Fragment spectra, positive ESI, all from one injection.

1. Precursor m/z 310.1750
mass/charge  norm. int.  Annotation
84.0452  15.1  C4H6NO+
84.0803  26.2  C5H10N+
86.0978  45.1  C5H12N+
110.0720  29.0  C5H8N3+
120.0798  22.2  C6H11NNa+
122.0930  15.1  C3H12N3O2+
129.1026  45.7  C6H13N2O+
130.0670  17.9
130.0916  15.1
136.0775  13.6
139.1252  32.4
156.0801  15.7
173.1265  14.5
185.0540  15.7  C5H10N2NaO4+
187.0952  13.3  C7H16NaO4+
195.1122  39.5  C8H16N2NaO2+
201.1228  16.4  C7H18N2NaO3+
207.1113  16.4  C9H16N2NaO2+
211.1055  36.1  C8H16N2NaO3+
212.1094  13.9
217.1300  27.1
226.1619  13.3
230.0723  28.1
231.1134  17.3
234.1400  15.4
244.1682  22.8
259.1547  13.3
310.1775  100.0  C13H25N3NaO4+ (precursor)
Call: Ion formula probably C13H25N3NaO4+. Estimated probability 0.59. Elutes at 2.0 min.

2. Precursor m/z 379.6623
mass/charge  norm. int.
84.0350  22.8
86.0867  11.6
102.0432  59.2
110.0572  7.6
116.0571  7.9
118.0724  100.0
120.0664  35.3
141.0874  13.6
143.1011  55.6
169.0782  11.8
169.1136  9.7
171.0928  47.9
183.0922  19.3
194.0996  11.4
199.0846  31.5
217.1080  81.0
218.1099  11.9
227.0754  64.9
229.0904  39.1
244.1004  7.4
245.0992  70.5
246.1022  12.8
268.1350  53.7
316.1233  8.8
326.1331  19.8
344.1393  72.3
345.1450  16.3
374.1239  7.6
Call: By mass alone: 171.0928 C11H11N2+, 120.0664 C4H10NO3+. Formula: undetermined. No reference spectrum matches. Elutes at 2.7 min.

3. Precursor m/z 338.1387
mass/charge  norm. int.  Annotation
91.0533  9.8
103.0513  10.4
104.0579  9.2
107.0528  12.6
116.0755  11.4
128.0473  11.7
144.0443  27.9  C9H6NO+
144.0803  17.8
157.0152  9.5
162.0222  9.8
186.0827  12.6
188.0906  10.7
207.1566  9.5
208.0992  13.2  C11H14NO3+
217.0873  19.3  C13H13O3+
222.1356  15.0
258.0904  15.0  C15H14O4+•
258.8633  12.0
260.1071  14.1  C18H14NO+
268.1357  13.5  C17H18NO2+
269.1377  11.7
274.1239  75.4  C19H16NO+
277.1384  14.7
278.1920  10.1
292.1377  13.8
320.1284  100.0  C20H18NO3+
321.1343  21.8
336.1122  9.5
Call: Ion formula C20H20NO4+; adduct and structure open. This scan alone may not settle the call. Estimated probability 0.92. Elutes at 3.3 min.

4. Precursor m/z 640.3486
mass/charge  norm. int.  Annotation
146.0720  6.7  C8H8N3+
154.1255  24.6
174.0681  35.8
183.1204  10.3
183.1525  30.4
192.0782  29.7  C9H10N3O2+
193.0870  7.9  C11H13O3+
202.0664  20.5  C15H8N+
211.1459  42.3  C11H19N2O2+
212.1470  8.4
220.0729  27.5  C10H10N3O3+
221.0774  9.2
226.1059  8.6
229.1540  7.8
234.1049  6.8  C15H12N3+
245.1160  20.5
263.1370  16.7  C9H19N4O5+
287.1523  100.0  C15H19N4O2+
288.1517  24.5
315.1474  37.8
316.1550  7.3
326.2042  35.9  C11H28N5O6+
327.2162  13.8
360.1924  85.5
361.1929  11.9
376.1917  7.2
412.2017  28.6
413.2031  16.5
Call: Ion C32H46N7O7+, likely [M+H]+ of C32H45N7O7; structure open. This scan alone may not settle the call. Estimated probability 0.73. Elutes at 3.3 min.

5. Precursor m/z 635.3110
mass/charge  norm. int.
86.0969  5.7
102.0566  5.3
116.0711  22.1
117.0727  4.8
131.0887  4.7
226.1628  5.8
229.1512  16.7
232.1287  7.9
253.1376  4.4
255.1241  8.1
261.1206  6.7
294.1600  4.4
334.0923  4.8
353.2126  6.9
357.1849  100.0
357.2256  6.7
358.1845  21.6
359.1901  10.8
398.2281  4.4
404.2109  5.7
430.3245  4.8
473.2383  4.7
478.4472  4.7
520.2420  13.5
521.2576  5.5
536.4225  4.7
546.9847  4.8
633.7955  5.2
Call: By mass alone: 116.0711 C5H10NO2+, 86.0969 C5H12N+. Formula: undetermined. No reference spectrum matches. Elutes at 3.4 min.

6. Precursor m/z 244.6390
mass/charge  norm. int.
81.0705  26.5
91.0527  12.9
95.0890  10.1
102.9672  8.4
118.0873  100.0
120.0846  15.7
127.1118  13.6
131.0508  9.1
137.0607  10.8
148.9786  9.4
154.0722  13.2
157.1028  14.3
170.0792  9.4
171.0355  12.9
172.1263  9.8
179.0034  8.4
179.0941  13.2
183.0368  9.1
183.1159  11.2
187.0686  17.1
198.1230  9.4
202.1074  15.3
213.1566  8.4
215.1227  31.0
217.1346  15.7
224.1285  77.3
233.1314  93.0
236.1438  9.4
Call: Formula: undetermined. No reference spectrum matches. Elutes at 3.5 min.

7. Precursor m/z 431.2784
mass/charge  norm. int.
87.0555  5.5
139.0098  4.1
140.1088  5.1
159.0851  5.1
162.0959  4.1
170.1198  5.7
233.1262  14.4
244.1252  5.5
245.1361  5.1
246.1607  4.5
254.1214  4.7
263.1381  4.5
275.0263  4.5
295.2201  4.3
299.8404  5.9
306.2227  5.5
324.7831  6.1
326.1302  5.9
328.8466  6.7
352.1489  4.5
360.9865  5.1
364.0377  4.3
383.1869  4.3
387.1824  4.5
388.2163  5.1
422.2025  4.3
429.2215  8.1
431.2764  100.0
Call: Ion formula probably C24H40NaO5+. This ion alone may not settle the call. Elutes at 3.5 min.

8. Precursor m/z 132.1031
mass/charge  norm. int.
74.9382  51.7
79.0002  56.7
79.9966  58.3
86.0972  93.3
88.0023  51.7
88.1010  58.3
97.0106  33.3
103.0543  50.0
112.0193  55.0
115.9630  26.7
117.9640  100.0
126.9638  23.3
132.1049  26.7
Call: Ion formula C6H14NO2+; adduct and structure open. This scan alone may not settle the call. Much of the strong signal is not assigned to this ion. Elutes at 7.5 min.

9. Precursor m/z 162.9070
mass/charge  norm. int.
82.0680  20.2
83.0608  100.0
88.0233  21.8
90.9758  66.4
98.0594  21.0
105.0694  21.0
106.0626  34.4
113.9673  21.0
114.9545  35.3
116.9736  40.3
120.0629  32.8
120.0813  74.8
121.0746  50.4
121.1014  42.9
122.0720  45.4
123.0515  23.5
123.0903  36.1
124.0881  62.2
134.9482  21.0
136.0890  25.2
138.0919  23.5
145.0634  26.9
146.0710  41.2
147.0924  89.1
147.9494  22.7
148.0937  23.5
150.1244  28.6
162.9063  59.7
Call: Formula: undetermined. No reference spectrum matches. Elutes at 9.2 min.

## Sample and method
Species named by the depositors: Homo sapiens
Acquired on: maXis
Method: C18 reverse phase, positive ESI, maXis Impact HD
Medium: tryptic soy broth
Material: culture supernatant
Strain: Clostridium symbiosum WAL-14163
Extract: SPE, 100% methanol elution
Setting: anaerobic
Study: HMP cultures full set
Accession: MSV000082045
